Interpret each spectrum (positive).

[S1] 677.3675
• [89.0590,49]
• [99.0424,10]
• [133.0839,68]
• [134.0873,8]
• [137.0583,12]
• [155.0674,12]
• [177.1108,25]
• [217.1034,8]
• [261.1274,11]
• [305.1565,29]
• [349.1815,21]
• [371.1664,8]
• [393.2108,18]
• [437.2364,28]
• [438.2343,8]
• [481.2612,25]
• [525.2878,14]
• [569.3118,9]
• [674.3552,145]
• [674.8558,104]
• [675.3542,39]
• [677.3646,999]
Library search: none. No confident formula. Fragments with one fitting formula: 89.0590 C4H9O2+. Commonly read as 89.0590 (polyethylene glycol unit), though other structures fit. It comes off at 4.4 min.

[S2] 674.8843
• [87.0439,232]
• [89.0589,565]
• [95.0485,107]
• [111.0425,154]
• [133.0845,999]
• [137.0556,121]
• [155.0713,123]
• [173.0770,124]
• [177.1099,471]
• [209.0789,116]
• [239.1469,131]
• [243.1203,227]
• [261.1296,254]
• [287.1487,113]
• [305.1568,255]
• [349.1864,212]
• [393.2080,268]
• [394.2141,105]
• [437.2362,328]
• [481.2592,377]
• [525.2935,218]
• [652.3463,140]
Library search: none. No confident formula. Fragments with one fitting formula: 89.0589 C4H9O2+, 87.0439 C4H7O2+. Commonly read as 89.0589 (polyethylene glycol unit), though other structures fit. It comes off at 4.4 min.

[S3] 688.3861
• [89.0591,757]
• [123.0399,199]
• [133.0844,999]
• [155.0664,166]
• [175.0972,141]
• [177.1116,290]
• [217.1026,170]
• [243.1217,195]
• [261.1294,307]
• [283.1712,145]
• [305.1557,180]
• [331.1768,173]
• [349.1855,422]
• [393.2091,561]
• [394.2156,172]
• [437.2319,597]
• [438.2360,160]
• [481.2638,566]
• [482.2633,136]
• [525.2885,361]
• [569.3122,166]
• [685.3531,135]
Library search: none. No confident formula. Fragments with one fitting formula: 89.0591 C4H9O2+. Commonly read as 89.0591 (polyethylene glycol unit), though other structures fit. It comes off at 4.5 min.

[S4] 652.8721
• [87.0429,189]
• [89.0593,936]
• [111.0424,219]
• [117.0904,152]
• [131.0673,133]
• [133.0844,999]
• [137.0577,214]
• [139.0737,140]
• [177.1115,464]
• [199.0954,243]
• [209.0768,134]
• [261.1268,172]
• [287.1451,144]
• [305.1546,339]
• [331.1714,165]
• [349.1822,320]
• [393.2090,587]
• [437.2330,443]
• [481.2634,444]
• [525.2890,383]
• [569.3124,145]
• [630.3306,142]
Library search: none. No confident formula. Fragments with one fitting formula: 89.0593 C4H9O2+, 87.0429 C4H7O2+. Commonly read as 89.0593 (polyethylene glycol unit), though other structures fit. It comes off at 4.4 min.

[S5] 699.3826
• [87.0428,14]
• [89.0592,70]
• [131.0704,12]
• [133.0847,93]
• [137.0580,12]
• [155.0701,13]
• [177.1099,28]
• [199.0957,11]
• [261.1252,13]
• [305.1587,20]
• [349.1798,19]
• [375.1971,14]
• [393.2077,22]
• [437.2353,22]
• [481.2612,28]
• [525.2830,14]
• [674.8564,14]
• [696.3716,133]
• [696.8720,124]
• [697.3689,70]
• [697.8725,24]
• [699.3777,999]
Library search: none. No confident formula. Fragments with one fitting formula: 89.0592 C4H9O2+, 87.0428 C4H7O2+. Commonly read as 89.0592 (polyethylene glycol unit), though other structures fit. It comes off at 4.5 min.

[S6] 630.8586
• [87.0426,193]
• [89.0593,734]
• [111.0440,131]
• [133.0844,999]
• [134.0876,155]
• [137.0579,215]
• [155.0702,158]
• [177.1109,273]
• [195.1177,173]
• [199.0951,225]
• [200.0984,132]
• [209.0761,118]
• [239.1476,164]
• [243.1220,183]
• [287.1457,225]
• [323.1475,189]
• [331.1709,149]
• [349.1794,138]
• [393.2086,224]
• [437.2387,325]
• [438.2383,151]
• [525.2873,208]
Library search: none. No confident formula. Fragments with one fitting formula: 89.0593 C4H9O2+, 87.0426 C4H7O2+. Commonly read as 89.0593 (polyethylene glycol unit), though other structures fit. It comes off at 4.4 min.

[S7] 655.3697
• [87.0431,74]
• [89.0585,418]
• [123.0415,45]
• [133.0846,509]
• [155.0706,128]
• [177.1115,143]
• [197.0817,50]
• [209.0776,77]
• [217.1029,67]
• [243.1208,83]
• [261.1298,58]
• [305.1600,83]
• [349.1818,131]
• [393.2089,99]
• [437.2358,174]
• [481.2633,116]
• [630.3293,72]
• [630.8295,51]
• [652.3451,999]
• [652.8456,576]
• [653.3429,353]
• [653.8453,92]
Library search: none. No confident formula. Fragments with one fitting formula: 89.0585 C4H9O2+, 87.0431 C4H7O2+. Commonly read as 89.0585 (polyethylene glycol unit), though other structures fit. It comes off at 4.4 min.

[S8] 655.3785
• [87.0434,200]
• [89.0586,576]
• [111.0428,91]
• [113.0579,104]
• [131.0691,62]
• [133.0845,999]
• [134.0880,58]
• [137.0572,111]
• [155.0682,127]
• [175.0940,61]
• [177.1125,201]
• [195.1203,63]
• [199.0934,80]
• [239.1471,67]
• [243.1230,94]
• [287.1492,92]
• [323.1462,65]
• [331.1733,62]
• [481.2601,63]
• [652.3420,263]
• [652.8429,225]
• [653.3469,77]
Best ion formula, uncertain: C40H51N2O6+. The call may need more than this one scan. Confidence 0.52. It comes off at 4.4 min.
Assigned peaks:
  m/z 323.1462 C17H23O6+
  m/z 239.1471 C10H23O6+
  m/z 199.0934 C10H15O4+
  m/z 195.1203 C8H19O5+
  m/z 175.0940 C8H15O4+
  m/z 155.0682 C8H11O3+
  m/z 131.0691 C6H11O3+
  m/z 113.0579 C6H9O2+
  m/z 111.0428 C6H7O2+
  m/z 87.0434 C4H7O2+
Candidates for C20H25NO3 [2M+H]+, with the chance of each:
  0.24 Retrofractamide A, CC(C)CNC(=O)C=CC=CCCC=Cc1ccc2c(c1)OCO2
  0.03 9-(1,3-benzodioxol-5-yl)-N-butylnona-2,4,8-trienamide, CCCCNC(=O)C=CC=CCCC=Cc1ccc2c(c1)OCO2
  0.73 something else

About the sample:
Species named by the depositors: Homo sapiens
MS platform: maXis
Sample: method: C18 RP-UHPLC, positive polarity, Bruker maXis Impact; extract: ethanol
Title: CIAO C18-LC-MS/MS Positive Polarity
Tags: fecal, plasma, food
MassIVE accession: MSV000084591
